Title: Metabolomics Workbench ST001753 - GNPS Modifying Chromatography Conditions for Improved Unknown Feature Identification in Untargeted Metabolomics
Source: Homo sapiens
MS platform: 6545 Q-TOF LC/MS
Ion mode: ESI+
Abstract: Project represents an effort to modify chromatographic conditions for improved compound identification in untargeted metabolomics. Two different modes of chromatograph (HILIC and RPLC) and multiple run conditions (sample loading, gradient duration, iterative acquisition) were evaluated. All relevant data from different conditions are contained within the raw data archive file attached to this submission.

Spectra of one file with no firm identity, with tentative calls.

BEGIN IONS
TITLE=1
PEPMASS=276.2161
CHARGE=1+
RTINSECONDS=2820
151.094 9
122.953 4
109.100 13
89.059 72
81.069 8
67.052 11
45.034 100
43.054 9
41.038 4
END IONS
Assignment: Candidate ion formulas, none certain: C14H30NO4+ (53% of fragment height). Assuming C14H30NO4+: peaks explained: 109.100 C8H13+, 81.069 C6H9+, 45.034 C2H5O+, 43.054 C3H7+, 41.038 C3H5+.

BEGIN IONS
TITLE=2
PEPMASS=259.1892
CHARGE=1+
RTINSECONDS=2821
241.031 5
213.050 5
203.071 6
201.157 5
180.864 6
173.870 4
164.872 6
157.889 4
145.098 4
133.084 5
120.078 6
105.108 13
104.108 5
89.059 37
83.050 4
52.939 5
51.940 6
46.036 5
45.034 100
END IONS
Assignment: Tentative composition C14H27O4+.
Peak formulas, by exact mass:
  45.034 C2H5O+
  83.050 C5H7O+

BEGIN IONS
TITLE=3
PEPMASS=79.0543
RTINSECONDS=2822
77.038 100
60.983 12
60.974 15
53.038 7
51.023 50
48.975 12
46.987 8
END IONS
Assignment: Tentative composition C6H7+.

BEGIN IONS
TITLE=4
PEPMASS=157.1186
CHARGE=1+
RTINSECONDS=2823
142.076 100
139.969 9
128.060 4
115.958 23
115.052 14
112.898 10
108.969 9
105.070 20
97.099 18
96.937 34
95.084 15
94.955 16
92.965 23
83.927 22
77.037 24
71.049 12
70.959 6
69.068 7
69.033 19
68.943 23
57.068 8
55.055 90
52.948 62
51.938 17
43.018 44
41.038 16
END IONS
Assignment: Not annotated.

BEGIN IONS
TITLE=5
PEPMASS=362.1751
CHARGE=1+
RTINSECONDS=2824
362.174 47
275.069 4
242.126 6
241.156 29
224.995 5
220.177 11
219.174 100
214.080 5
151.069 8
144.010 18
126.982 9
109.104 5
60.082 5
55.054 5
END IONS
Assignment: Fragments with one fitting formula: 60.082 C3H10N+, 55.054 C4H7+.

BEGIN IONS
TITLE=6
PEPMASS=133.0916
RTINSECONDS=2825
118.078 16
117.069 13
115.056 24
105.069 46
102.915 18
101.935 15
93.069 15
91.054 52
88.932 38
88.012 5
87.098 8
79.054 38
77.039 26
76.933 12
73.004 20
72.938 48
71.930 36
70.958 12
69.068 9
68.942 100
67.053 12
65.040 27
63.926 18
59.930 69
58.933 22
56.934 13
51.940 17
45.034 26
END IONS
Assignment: Fragments with one fitting formula: 65.040 C5H5+.

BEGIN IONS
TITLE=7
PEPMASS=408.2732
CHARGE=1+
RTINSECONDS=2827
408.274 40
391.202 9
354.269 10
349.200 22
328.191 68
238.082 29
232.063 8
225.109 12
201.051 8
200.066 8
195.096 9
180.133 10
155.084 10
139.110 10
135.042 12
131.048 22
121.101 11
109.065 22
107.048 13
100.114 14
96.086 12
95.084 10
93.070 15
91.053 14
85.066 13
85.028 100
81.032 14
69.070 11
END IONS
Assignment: Tentative composition C23H38NO5+.
Peak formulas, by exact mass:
  69.070 C5H9+
  85.028 C4H5O2+
  93.070 C7H9+
  107.048 C7H7O+
  109.065 C7H9O+
  121.101 C9H13+
  131.048 C9H7O+
  139.110 C9H15O+
  155.084 C12H11+
  328.191 C20H26NO3+ loss of C3H12O2
  349.200 C20H29O5+ loss of C3H9N
  408.274 precursor

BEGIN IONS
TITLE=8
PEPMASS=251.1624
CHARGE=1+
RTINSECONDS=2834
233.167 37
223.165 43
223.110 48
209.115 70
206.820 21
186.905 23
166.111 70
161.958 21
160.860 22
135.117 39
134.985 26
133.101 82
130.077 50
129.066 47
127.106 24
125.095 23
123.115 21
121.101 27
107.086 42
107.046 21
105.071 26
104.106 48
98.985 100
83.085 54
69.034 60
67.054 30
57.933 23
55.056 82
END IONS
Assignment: Precursor loses C3H6 to 209.115. Fragments with one fitting formula: 135.117 C10H15+, 133.101 C10H13+, 121.101 C9H13+, 104.106 C5H14NO+, 83.085 C6H11+, 69.034 C4H5O+, 67.054 C5H7+. Possible markers: 104.106 (choline).

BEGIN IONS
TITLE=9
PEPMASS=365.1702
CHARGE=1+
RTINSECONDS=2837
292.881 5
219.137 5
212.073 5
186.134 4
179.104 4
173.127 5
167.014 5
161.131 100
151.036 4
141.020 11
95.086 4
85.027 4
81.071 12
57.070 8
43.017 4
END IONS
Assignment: Fragments with one fitting formula: 81.071 C6H9+, 57.070 C4H9+.

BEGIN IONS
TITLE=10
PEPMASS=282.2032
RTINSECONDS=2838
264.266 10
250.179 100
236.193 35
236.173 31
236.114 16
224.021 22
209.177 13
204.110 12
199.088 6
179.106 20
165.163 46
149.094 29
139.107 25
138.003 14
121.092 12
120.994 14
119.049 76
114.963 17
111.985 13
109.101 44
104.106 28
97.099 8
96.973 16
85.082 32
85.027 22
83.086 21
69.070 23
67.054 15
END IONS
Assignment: Fragments with one fitting formula: 104.106 C5H14NO+, 83.086 C6H11+, 69.070 C5H9+, 67.054 C5H7+. Possible markers: 104.106 (choline).

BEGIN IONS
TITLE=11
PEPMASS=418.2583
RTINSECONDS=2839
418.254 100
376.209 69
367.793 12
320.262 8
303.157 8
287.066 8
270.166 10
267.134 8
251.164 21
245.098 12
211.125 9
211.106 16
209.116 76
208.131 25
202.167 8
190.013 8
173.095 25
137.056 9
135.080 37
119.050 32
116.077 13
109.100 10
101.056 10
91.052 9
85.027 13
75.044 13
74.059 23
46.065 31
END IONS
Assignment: Fragments with one fitting formula: 75.044 C3H7O2+, 74.059 C3H8NO+, 46.065 C2H8N+.

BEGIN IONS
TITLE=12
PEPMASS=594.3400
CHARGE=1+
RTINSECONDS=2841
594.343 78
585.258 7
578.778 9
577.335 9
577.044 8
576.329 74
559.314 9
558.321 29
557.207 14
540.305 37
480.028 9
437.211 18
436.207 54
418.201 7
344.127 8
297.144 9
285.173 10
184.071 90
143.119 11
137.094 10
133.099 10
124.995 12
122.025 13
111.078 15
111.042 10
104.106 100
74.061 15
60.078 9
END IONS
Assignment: Tentative composition C28H53NO10P+.
Peak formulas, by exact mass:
  74.061 C3H8NO+
  104.106 C5H14NO+
  122.025 C6H4NO2+
  297.144 C12H26O6P+
  418.201 C19H33NO7P+
  436.207 C19H35NO8P+
  558.321 C28H49NO8P+ loss of 2 H2O
  576.329 C28H51NO9P+ loss of H2O
  594.343 precursor

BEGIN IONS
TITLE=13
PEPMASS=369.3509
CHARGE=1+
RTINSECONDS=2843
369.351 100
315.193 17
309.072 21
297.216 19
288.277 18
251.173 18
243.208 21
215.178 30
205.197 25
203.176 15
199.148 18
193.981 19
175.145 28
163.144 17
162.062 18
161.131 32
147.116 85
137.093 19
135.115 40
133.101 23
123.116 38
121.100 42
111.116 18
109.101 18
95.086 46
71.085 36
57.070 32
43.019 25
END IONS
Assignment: Composition C27H45+; not identified further.

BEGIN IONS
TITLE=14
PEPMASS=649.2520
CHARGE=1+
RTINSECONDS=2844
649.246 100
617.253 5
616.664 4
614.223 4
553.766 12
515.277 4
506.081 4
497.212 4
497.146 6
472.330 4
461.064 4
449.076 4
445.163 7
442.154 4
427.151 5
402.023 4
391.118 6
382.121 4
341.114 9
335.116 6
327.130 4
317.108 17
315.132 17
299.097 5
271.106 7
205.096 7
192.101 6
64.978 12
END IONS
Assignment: No annotation.

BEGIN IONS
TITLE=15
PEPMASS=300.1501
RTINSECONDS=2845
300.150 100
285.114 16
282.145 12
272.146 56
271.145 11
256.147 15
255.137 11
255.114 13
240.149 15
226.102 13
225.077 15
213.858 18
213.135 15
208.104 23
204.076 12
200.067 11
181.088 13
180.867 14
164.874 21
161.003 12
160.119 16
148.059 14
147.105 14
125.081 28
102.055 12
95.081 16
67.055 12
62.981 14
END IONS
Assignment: Fragments with one fitting formula: 67.055 C5H7+.

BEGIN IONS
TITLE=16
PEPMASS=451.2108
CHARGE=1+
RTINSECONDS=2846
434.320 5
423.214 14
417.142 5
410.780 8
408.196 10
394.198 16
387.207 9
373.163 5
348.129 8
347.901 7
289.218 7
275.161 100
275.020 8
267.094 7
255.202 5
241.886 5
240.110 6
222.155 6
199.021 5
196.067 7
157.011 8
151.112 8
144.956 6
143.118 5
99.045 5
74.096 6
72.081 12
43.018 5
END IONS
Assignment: Precursor loses CO to 423.214. Fragments with one fitting formula: 151.112 C10H15O+, 74.096 C4H12N+, 72.081 C4H10N+.

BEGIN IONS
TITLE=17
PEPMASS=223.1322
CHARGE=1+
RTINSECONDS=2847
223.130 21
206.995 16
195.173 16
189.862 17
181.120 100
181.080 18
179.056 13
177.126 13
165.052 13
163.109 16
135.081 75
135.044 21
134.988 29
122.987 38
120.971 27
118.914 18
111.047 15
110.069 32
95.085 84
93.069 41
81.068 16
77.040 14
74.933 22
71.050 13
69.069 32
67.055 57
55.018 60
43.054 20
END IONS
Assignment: Composition C13H19O3+; not identified further.
Peak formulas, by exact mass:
  43.054 C3H7+
  55.018 C3H3O+
  67.055 C5H7+
  69.069 C5H9+
  71.050 C4H7O+
  81.068 C6H9+
  93.069 C7H9+
  95.085 C7H11+
  135.044 C8H7O2+ loss of C5H12O
  135.081 C9H11O+ loss of C4H8O2
  177.126 C12H17O+ loss of CH2O2

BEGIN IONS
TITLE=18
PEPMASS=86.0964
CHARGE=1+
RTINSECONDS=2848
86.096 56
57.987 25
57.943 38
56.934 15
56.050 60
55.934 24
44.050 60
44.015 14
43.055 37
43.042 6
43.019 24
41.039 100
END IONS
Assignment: Tentative composition C5H12N+.
Peak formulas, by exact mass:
  41.039 C3H5+ loss of C2H7N
  43.055 C3H7+ loss of C2H5N
  44.050 C2H6N+ loss of C3H6
  56.050 C3H6N+ loss of C2H6
  86.096 precursor

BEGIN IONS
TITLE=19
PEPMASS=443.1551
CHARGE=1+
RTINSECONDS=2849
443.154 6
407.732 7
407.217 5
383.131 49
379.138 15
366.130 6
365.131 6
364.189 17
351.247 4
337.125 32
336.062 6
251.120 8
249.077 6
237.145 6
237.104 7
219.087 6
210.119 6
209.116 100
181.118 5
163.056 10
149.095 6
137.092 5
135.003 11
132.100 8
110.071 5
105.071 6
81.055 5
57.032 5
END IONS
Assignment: Precursor loses CH2O2 + H2O to 379.138. Fragments with one fitting formula: 105.071 C8H9+.
